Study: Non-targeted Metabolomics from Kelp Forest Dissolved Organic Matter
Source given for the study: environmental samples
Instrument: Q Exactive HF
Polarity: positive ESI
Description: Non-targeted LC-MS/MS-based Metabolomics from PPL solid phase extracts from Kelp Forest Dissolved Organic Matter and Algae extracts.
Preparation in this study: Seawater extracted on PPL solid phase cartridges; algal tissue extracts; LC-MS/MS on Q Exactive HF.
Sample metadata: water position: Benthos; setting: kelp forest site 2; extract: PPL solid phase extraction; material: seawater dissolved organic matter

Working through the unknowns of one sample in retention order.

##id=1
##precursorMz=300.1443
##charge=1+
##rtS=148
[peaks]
m/z=282.1315 int=152,
m/z=282.0965 int=109,
m/z=264.1223 int=115,
m/z=254.1379 int=130,
m/z=236.1278 int=999 ion=C13H18NO3+ (loss of CH2O2 + H2O),
m/z=219.8988 int=159,
m/z=218.1165 int=282,
m/z=208.1329 int=152 ion=C12H18NO2+ (loss of C2H4O4),
m/z=208.0972 int=168 ion=C11H14NO3+ (loss of C3H8O3),
m/z=201.0903 int=153,
m/z=190.1228 int=197 ion=C12H16NO+,
m/z=176.1066 int=180 ion=C11H14NO+,
m/z=173.0959 int=174 ion=C12H13O+,
m/z=135.0805 int=108 ion=C9H11O+,
m/z=109.1013 int=138 ion=C8H13+,
m/z=107.0857 int=142 ion=C8H11+,
m/z=93.0705 int=116 ion=C7H9+,
m/z=74.0970 int=168 ion=C4H12N+
//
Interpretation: C14H22NO6+; most likely C14H21NO6 as [M+H]+. No structure assigned.

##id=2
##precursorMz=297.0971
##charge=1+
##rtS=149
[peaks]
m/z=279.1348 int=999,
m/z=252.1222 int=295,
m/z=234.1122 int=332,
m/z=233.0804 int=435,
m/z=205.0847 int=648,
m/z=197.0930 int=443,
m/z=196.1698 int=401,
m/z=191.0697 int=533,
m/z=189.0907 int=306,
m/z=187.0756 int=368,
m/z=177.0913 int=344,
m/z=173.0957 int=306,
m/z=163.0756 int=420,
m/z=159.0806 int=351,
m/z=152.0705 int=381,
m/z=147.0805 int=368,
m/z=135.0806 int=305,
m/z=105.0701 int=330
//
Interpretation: Fragments with one fitting formula: 152.0705 C8H10NO2+, 147.0805 C10H11O+, 135.0806 C9H11O+, 105.0701 C8H9+.

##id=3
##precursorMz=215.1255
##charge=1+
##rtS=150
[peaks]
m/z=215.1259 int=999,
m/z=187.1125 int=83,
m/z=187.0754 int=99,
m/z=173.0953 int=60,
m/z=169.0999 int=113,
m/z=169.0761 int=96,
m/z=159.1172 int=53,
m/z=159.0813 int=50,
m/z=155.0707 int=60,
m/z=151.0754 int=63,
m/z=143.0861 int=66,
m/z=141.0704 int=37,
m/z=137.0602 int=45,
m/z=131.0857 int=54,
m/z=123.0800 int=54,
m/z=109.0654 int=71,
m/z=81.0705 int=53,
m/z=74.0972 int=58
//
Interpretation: Ion formula probably C9H20NaO4+. This ion alone may not settle the call.

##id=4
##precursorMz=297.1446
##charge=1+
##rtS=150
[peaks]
m/z=297.1451 int=999 ion=C14H21N2O5+ (precursor),
m/z=279.1324 int=636,
m/z=279.0921 int=294,
m/z=233.0791 int=472,
m/z=205.0846 int=513,
m/z=196.1699 int=721,
m/z=191.0701 int=299 ion=C11H11O3+,
m/z=187.0752 int=299 ion=C12H11O2+,
m/z=177.0907 int=368 ion=C11H13O2+,
m/z=163.0754 int=446 ion=C10H11O2+,
m/z=161.0959 int=326 ion=C11H13O+,
m/z=149.0598 int=324 ion=C9H9O2+,
m/z=147.0807 int=277 ion=C10H11O+,
m/z=135.0804 int=343 ion=C9H11O+,
m/z=124.0759 int=311 ion=C7H10NO+,
m/z=109.0650 int=359 ion=C7H9O+,
m/z=107.0858 int=319 ion=C8H11+,
m/z=105.0704 int=304 ion=C8H9+
//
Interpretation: Ion formula probably C14H21N2O5+. This ion alone may not settle the call.

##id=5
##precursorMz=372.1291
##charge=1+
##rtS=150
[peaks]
m/z=327.2019 int=115,
m/z=177.1120 int=165 ion=C8H17O4+,
m/z=133.0861 int=623 ion=C6H13O3+,
m/z=89.0602 int=999 ion=C4H9O2+,
m/z=88.0398 int=45,
m/z=87.0446 int=34,
m/z=74.0970 int=152
//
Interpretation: Ion formula probably C16H22NO9+. The call may need more than this one scan.

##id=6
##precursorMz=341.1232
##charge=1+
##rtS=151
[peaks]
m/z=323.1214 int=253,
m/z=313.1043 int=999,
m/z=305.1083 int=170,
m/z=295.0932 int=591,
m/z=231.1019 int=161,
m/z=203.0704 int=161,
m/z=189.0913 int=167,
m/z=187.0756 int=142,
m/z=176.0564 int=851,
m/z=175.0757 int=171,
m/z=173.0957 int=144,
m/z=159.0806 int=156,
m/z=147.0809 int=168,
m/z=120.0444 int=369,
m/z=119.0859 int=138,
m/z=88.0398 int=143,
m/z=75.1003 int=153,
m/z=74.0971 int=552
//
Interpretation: Ion formula probably C16H21O8+. This scan alone may not settle the call. Much of the strong signal is not assigned to this ion.

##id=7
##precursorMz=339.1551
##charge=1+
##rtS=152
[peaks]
m/z=339.1551 int=999 ion=C16H23N2O6+ (precursor),
m/z=321.1448 int=489 ion=C16H21N2O5+ (loss of H2O),
m/z=321.1030 int=352,
m/z=307.1295 int=362 ion=C15H19N2O5+ (loss of CH4O),
m/z=293.1074 int=252,
m/z=275.0936 int=256,
m/z=261.1223 int=201,
m/z=233.0823 int=186 ion=C13H13O4+,
m/z=203.1065 int=203 ion=C13H15O2+,
m/z=201.0913 int=252 ion=C13H13O2+,
m/z=189.0915 int=192 ion=C12H13O2+,
m/z=187.0751 int=263 ion=C12H11O2+,
m/z=173.0963 int=220 ion=C12H13O+,
m/z=163.0755 int=220 ion=C10H11O2+,
m/z=161.0962 int=239 ion=C11H13O+,
m/z=159.0812 int=225 ion=C11H11O+,
m/z=145.1014 int=204 ion=C11H13+,
m/z=74.0971 int=264 ion=C4H12N+
//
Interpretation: Ion formula probably C16H23N2O6+.

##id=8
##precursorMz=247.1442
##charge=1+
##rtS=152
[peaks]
m/z=247.1442 int=999 ion=C14H19N2O2+ (precursor),
m/z=229.1346 int=578 ion=C14H17N2O+ (loss of H2O),
m/z=229.0524 int=68,
m/z=219.0665 int=91,
m/z=203.1548 int=65 ion=C13H19N2+ (loss of CO2),
m/z=203.1190 int=176 ion=C12H15N2O+ (loss of C2H4O),
m/z=201.1381 int=113,
m/z=201.0888 int=144,
m/z=188.0938 int=80,
m/z=187.0751 int=79 ion=C12H11O2+ (loss of C2H8N2),
m/z=173.0949 int=105,
m/z=159.1167 int=70 ion=C12H15+ (loss of C2H4N2O2),
m/z=159.0796 int=111,
m/z=157.1014 int=58 ion=C12H13+ (loss of C2H6N2O2),
m/z=145.1011 int=73 ion=C11H13+,
m/z=131.0855 int=85 ion=C10H11+,
m/z=130.0651 int=69 ion=C9H8N+,
m/z=105.0702 int=61 ion=C8H9+
//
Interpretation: Ion formula probably C14H19N2O2+.
